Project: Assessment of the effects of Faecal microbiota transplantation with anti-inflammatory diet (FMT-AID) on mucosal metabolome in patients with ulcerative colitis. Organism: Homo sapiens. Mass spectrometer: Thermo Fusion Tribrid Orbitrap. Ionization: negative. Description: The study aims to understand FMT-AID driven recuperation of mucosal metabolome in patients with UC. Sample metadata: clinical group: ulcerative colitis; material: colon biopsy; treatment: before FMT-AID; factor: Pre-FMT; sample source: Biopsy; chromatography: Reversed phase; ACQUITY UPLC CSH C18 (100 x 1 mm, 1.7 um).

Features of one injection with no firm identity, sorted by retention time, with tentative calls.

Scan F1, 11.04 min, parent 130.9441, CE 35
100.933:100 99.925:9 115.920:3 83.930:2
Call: Reads as inorganic or metal-containing ion. Estimated probability 0.80.

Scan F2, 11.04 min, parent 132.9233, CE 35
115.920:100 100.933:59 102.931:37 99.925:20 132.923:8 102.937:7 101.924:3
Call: Reads as inorganic or metal-containing ion. Estimated probability 0.80.

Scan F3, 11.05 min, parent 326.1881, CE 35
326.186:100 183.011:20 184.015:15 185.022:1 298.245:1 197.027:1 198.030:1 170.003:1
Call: Tentatively 4-dodecan-6-ylbenzenesulfonic acid, CCCCCCC(CCCCC)c1ccc(S(=O)(=O)O)cc1 or a related isomer (C18H30O3S, [M-H]-). Class: Benzene and substituted derivatives. What was isolated is the M+1 isotope of that ion. Estimated probability 0.51.

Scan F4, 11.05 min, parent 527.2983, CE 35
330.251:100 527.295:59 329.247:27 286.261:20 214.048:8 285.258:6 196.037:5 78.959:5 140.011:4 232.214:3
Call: The ion is C27H45NO7P-. What was isolated is the M+1 isotope of that ion.

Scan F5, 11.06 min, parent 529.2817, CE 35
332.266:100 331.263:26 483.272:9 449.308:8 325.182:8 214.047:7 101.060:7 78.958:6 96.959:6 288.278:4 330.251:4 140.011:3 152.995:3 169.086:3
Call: Ion formula probably C30H41O8-. This scan alone may not settle the call. Much of the strong signal is not assigned to this ion.

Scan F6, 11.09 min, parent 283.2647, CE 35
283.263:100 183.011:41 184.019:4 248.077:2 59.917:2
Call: The ion is C18H35O2-.

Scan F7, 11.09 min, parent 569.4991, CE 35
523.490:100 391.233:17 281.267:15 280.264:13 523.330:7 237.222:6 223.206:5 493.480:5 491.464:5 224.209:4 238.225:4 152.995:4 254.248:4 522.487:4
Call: The ion is C34H66NO5-. What was isolated is the M+1 isotope of that ion.

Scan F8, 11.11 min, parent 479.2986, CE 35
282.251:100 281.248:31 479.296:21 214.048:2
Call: The ion is C23H45NO7P-. What was isolated is the M+1 isotope of that ion.

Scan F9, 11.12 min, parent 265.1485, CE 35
96.960:100[HO4S- loss of C12H24] 265.147:95[C12H25O4S- (precursor)] 78.959:22 79.957:2
Call: Likely Dodecyl sulfate, CCCCCCCCCCCCOS(=O)(=O)O or a close isomer (C12H26O4S, [M-H]-). Class: Organic sulfuric acids and derivatives. Estimated probability 0.81.
Chance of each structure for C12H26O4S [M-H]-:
- Dodecyl sulfate, CCCCCCCCCCCCOS(=O)(=O)O, p=0.81
- something else, p=0.19

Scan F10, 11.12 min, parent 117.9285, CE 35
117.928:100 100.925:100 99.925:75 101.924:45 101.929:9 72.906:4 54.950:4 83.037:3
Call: Reads as inorganic or metal-containing ion. This scan alone may not settle the call. Estimated probability 0.78.

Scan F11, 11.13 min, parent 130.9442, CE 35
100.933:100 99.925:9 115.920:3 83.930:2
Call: Reads as inorganic or metal-containing ion. Estimated probability 0.80.

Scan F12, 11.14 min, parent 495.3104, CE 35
78.959:100[O3P-] 495.308:62[C24H48O8P- (precursor)] 419.292:60[C22H44O5P- loss of C2H4O3] 140.011:50[C6H4O4-•] 434.311:42 152.995:38[C3H6O5P-] 449.301:22[C23H46O6P- loss of CH2O2] 267.232:16[C17H31O2-] 297.242:13[C18H33O3- loss of C6H15O5P] 477.393:12 96.959:11 427.178:11 197.154:11[C12H21O2-] 267.268:9[C18H35O-]
Call: Ion formula probably C24H48O8P-. This scan alone may not settle the call. Estimated probability 0.88.

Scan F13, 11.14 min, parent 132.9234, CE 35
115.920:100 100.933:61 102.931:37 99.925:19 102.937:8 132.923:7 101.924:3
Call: Reads as inorganic or metal-containing ion. Estimated probability 0.80.

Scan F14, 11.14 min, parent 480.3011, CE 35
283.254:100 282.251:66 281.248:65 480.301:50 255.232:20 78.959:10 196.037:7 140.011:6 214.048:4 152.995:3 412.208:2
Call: A weak lead: LPE 18:1, C23H46NO7P, [M-H]-. What was isolated is the M+2 isotope of that ion. Estimated probability 0.52.

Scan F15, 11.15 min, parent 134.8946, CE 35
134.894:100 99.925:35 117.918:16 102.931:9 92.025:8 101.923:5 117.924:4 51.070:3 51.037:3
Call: Reads as inorganic or metal-containing ion. Estimated probability 0.80.

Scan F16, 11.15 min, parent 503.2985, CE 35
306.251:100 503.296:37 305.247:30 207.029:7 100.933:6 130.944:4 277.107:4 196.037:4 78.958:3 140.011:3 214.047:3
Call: The ion is C25H45NO7P-. What was isolated is the M+1 isotope of that ion.

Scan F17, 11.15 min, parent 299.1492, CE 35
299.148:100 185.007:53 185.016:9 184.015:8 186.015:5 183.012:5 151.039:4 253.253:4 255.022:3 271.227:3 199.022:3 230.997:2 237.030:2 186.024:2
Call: Ion formula probably C16H25O3S-. What was isolated is the M+2 isotope of that ion. The spectrum may be mixed.

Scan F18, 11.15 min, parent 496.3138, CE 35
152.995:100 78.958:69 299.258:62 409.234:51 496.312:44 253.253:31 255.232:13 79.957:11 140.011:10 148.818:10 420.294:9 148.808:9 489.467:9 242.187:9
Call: Ion formula probably C24H48O8P-. What was isolated is the M+1 isotope of that ion. Estimated probability 0.78.

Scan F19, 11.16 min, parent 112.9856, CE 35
68.995:100[CF3- loss of CO2] 112.985:11[C2F3O2- (precursor)] 84.990:7[CF3O- loss of CO]
Call: [M-H]- of C2HF3O2, probably Trifluoroacetic acid, O=C(O)C(F)(F)F. Estimated probability 0.81.
Chance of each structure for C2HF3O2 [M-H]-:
- Trifluoroacetic acid, O=C(O)C(F)(F)F, p=0.81
- something else, p=0.19

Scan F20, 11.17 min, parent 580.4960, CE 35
534.487:100[C34H64NO3- loss of CH2O2] 280.263:30[C18H34NO-] 302.211:30[C19H28NO2-] 277.180:25[C17H25O3-] 362.232:15 520.375:14 237.222:10[C16H29O-] 235.206:9[C16H27O-] 254.248:8[C16H32NO-] 504.476:7[C33H62NO2- loss of C2H4O3] 255.232:6[C16H31O2-] 261.221:6[C18H29O-] 486.467:4[C33H60NO- loss of C2H6O4] 296.258:4[C18H34NO2-]
Call: Likely the lipid Cer 34:2;O2 (C34H65NO3, [M+HCOO]-). Estimated probability 0.78.

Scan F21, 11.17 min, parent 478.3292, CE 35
281.248:100[C18H33O2- loss of C6H16NO4P] 478.329:16[C24H49NO6P- (precursor)] 196.037:6[C5H11NO5P-] 78.959:6[O3P-] 140.011:4[C2H7NO4P-] 281.283:4 214.048:2
Call: Likely the lipid LPE O-19:1 (C24H50NO6P, [M-H]-). Estimated probability 0.84. The spectrum may be mixed.

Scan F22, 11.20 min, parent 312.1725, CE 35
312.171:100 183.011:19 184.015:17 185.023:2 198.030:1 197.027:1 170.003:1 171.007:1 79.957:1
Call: Likely formula C17H28O3S ([M-H]-, ion C17H27O3S-). Class: Benzene and substituted derivatives. What was isolated is the M+1 isotope of that ion. Estimated probability 0.93.

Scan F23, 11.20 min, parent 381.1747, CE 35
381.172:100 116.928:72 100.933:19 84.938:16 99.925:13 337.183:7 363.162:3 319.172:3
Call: Likely chromium adduct ion: CrC18H33O5-. Estimated probability 0.50.

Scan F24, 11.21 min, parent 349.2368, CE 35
281.247:100[C18H33O2- loss of CHNaO2] 349.235:22[C19H34NaO4- (precursor)] 303.232:6 100.933:4 75.073:3 97.961:3 51.020:3
Call: Ion formula probably C19H34NaO4-. This ion alone may not settle the call. Estimated probability 0.90.

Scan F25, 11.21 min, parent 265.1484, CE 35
96.960:100[HO4S- loss of C12H24] 265.147:99[C12H25O4S- (precursor)] 78.959:20 79.957:3
Call: Likely Dodecyl sulfate, CCCCCCCCCCCCOS(=O)(=O)O or a close isomer (C12H26O4S, [M-H]-). Estimated probability 0.90.
Chance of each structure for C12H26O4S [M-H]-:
- Dodecyl sulfate, CCCCCCCCCCCCOS(=O)(=O)O, p=0.90
- something else, p=0.10

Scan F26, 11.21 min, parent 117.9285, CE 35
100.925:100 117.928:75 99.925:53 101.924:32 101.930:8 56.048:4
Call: Reads as inorganic or metal-containing ion. This scan alone may not settle the call. Estimated probability 0.78.

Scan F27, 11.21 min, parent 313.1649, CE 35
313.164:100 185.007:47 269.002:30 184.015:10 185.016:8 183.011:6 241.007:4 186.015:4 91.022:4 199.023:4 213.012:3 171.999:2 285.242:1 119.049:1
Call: Ion formula probably C17H27O3S-. What was isolated is the M+2 isotope of that ion.

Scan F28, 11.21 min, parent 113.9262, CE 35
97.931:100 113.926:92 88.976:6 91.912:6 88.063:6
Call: Reads as inorganic or metal-containing ion. Estimated probability 0.65.

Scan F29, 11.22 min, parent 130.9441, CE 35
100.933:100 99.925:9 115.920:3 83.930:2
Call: Reads as inorganic or metal-containing ion. Estimated probability 0.80.
